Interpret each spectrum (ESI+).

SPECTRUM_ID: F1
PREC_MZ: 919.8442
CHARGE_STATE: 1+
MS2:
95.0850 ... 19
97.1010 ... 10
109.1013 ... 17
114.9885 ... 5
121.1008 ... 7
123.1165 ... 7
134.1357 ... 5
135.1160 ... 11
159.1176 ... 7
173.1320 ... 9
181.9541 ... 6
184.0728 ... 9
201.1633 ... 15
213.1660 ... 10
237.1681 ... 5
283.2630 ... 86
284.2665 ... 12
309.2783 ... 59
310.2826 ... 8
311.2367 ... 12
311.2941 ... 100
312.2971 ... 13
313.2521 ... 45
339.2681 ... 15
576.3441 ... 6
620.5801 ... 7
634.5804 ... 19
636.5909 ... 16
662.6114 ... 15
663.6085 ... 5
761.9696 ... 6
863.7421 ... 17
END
By mass alone: 109.1013 C8H13+, 97.1010 C7H13+, 95.0850 C7H11+. No confident formula. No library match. Retention time: 71.8 min.

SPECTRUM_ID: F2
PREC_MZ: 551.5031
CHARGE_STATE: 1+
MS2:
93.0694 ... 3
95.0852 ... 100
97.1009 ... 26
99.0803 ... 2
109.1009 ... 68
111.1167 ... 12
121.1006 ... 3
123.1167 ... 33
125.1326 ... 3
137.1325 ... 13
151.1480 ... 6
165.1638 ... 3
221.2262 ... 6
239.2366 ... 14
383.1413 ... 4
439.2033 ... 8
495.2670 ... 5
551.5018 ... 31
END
Ion formula C35H67O4+; adduct and structure open. Class: Glycerolipids. Retention time: 72.0 min.

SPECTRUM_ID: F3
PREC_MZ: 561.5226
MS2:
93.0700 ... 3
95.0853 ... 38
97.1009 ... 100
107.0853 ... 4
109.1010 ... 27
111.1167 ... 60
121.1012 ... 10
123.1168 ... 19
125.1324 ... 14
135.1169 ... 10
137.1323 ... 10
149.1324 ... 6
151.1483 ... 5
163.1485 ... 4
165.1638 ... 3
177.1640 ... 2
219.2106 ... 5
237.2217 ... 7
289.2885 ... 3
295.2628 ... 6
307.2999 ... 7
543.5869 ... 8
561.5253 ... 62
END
Candidate ion formulas, none certain: C37H69O3+ (score 0.88, explains 96%). Under C37H69O3+: fragments: 125.1324 C9H17+, 123.1168 C9H15+, 111.1167 C8H15+, 109.1010 C8H13+, 97.1009 C7H13+, 95.0853 C7H11+. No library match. Retention time: 71.7 min.

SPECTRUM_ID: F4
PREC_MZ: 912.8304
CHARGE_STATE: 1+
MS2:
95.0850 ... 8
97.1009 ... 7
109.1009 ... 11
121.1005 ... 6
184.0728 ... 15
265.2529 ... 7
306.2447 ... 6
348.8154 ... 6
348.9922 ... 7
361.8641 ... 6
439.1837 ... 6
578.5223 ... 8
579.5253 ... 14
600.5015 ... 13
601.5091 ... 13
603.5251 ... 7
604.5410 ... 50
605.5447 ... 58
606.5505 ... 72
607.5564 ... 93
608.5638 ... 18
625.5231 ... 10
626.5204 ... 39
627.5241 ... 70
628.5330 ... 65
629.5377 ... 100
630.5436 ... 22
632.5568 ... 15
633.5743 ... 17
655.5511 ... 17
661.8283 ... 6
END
By mass alone: 109.1009 C8H13+, 97.1009 C7H13+, 95.0850 C7H11+. No confident formula. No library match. Retention time: 72.0 min.

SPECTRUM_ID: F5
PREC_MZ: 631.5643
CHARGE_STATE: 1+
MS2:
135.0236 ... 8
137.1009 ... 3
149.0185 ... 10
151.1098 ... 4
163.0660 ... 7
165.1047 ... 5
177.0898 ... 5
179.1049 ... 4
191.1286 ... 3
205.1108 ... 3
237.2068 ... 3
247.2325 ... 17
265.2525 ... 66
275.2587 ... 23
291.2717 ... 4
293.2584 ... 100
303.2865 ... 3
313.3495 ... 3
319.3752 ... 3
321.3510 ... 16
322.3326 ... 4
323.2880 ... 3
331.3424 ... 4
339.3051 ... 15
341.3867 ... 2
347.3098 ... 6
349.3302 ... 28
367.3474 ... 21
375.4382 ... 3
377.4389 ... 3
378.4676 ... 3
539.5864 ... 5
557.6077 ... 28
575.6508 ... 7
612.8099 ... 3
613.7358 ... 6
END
Best ion formula, uncertain: C41H75O4+. This scan alone may not settle the call. Retention time: 72.0 min.

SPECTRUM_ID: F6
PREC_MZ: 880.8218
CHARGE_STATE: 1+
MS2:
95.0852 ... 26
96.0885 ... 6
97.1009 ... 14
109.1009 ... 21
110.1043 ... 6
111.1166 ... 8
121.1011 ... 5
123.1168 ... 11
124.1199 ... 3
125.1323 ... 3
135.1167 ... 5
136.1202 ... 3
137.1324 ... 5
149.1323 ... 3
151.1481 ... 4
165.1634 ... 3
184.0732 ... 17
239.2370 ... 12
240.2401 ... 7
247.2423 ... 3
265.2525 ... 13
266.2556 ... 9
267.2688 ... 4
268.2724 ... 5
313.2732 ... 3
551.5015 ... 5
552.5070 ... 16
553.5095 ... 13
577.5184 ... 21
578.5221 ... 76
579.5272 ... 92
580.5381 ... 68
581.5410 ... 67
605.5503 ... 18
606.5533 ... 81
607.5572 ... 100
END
Best ion formula, uncertain: C55H108NO6+. What was isolated is the M+2 isotope of that ion. Retention time: 71.8 min.

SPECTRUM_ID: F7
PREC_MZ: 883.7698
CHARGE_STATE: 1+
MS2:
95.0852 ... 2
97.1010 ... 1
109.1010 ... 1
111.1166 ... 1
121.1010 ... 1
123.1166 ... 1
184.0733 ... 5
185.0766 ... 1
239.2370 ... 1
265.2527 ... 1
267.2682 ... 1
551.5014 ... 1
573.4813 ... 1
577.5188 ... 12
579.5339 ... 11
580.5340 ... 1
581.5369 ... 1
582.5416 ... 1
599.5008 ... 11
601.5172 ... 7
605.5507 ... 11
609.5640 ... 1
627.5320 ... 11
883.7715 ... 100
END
By mass alone: 109.1010 C8H13+, 97.1010 C7H13+, 95.0852 C7H11+. No confident formula. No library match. Retention time: 71.9 min.

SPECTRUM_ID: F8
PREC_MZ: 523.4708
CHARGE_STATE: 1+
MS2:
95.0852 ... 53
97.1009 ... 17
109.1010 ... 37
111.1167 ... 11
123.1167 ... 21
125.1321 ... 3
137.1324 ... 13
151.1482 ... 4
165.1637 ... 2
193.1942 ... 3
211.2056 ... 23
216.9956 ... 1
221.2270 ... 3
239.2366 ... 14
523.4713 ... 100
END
Peaks explained: 109.1010 C8H13+, 95.0852 C7H11+. Best ion formula, uncertain: C33H63O4+. Retention time: 71.7 min.

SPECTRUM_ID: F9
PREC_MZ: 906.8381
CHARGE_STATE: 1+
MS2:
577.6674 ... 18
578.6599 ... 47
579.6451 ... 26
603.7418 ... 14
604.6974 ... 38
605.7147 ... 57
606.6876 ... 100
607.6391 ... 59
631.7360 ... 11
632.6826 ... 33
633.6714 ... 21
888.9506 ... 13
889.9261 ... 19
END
Best ion formula, uncertain: C57H110NO6+. What was isolated is the M+2 isotope of that ion. Retention time: 71.8 min.

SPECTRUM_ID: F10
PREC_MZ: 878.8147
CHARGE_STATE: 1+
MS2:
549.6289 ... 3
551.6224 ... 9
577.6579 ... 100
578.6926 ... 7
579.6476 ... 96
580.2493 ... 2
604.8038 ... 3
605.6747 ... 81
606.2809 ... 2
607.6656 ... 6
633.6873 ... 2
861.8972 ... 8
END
Best ion formula, uncertain: C55H108NO6+. This scan alone may not settle the call. Retention time: 72.2 min.

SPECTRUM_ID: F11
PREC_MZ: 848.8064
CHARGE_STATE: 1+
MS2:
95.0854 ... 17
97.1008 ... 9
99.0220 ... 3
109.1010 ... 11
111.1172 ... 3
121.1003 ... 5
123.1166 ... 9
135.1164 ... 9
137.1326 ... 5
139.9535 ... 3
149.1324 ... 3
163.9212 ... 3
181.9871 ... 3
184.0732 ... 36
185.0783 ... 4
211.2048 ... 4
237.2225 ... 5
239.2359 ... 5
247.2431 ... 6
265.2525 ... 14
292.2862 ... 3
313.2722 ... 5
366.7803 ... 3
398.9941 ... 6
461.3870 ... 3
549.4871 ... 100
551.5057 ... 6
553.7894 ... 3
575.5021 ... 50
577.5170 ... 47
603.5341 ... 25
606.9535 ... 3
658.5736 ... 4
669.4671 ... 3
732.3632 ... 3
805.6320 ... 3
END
By mass alone: 135.1164 C10H15+, 109.1010 C8H13+, 95.0854 C7H11+. No confident formula. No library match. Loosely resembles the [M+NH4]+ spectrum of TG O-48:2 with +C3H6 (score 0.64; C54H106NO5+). Retention time: 72.1 min.

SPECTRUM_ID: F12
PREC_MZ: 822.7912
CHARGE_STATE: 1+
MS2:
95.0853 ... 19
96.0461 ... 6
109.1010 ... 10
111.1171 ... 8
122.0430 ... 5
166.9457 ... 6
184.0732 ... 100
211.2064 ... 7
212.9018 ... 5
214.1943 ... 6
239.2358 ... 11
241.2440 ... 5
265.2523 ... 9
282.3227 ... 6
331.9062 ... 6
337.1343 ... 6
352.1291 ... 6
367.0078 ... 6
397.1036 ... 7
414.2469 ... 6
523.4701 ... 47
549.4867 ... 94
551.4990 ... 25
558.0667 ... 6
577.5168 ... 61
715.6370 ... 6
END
By mass alone: 111.1171 C8H15+, 109.1010 C8H13+, 95.0853 C7H11+. No confident formula. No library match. Retention time: 72.0 min.

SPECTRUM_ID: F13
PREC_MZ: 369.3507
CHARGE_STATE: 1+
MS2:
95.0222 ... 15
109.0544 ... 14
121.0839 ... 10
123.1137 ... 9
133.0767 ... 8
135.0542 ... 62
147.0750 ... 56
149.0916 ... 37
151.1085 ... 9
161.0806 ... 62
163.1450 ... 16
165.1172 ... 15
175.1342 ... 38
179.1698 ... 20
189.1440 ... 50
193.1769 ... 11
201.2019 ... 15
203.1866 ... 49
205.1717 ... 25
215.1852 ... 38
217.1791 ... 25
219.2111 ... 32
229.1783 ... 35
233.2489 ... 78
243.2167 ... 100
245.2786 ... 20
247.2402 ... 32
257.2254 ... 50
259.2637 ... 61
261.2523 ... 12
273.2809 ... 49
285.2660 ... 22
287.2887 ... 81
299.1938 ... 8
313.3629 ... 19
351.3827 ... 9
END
Best ion formula, uncertain: C27H45+. This scan alone may not settle the call. Some main peaks are unassigned, so the spectrum may be mixed. Retention time: 72.1 min.

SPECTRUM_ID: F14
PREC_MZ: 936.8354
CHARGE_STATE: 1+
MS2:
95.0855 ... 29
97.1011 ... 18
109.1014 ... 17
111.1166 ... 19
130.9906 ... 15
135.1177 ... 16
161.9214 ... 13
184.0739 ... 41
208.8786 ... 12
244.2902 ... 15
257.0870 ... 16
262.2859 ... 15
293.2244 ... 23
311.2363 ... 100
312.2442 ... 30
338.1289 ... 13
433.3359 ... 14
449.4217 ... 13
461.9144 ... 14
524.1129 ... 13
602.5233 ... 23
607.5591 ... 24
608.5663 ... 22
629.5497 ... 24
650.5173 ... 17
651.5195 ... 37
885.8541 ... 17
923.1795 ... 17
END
By mass alone: 111.1166 C8H15+, 97.1011 C7H13+, 95.0855 C7H11+. No confident formula. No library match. Retention time: 71.7 min.

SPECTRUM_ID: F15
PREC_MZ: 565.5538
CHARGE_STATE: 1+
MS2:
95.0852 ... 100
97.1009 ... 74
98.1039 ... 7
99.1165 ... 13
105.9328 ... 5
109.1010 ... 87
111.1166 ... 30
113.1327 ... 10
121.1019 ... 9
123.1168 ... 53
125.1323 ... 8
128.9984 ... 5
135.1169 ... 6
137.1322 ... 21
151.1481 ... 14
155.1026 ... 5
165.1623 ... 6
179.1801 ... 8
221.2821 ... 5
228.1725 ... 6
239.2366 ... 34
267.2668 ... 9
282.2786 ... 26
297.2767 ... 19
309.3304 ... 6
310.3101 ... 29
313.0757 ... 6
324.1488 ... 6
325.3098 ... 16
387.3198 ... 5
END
Candidate ion formulas, none certain: C37H73O3+ (score 0.72, explains 73%). Top candidate: [M+H]+ of C37H72O3. Under C37H73O3+: fragments: 239.2366 C16H31O+, 123.1168 C9H15+, 111.1166 C8H15+, 109.1010 C8H13+, 97.1009 C7H13+, 95.0852 C7H11+. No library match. Retention time: 72.1 min.

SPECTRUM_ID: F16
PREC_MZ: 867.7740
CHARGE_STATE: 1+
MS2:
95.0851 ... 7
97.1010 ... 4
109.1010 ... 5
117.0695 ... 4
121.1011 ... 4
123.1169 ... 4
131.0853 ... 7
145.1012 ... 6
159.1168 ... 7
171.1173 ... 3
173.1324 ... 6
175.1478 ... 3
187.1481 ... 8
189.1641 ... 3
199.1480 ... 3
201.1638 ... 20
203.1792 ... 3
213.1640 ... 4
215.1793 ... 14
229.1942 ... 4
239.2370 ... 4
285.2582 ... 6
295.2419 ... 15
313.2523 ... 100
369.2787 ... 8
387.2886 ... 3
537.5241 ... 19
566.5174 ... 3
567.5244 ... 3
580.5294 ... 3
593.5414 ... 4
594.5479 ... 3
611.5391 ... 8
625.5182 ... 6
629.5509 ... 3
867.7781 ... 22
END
Best ion formula, uncertain: C57H103O5+. Retention time: 71.7 min.

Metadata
Species: Homo sapiens
Mass spectrometer: LTQ Orbitrap Velos
Study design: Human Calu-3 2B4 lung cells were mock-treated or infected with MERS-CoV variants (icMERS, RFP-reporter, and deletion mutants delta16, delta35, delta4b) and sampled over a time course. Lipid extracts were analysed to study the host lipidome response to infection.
Time: 24 hours
Treatment: mock infection
Method: lipidomics, positive mode
Material: Calu-3 2B4 cells
Study: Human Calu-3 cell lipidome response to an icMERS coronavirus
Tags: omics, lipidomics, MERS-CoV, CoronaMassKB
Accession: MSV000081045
